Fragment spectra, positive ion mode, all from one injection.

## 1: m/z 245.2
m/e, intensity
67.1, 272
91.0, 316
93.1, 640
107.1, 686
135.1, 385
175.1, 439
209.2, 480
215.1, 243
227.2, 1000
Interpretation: Reads as inorganic or metal-containing ion. This scan alone may not settle the call. Retention 936 s.

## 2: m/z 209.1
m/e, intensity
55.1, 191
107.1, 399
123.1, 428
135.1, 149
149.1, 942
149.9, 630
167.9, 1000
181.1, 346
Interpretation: Reads as inorganic or metal-containing ion. This scan alone may not settle the call. Retention 936 s.

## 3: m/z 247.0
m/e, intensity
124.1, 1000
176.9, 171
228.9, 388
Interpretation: Reads as inorganic or metal-containing ion. This scan alone may not settle the call. Retention 936 s.

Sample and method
Mass spectrometer: ABI Sciex 5600 TripleTOF
Run type: standard
This injection: material: Blood (serum); chromatography: Reversed phase; ACQUITY UPLC BEH C18 (100 x 2.1mm,1.7um)
Data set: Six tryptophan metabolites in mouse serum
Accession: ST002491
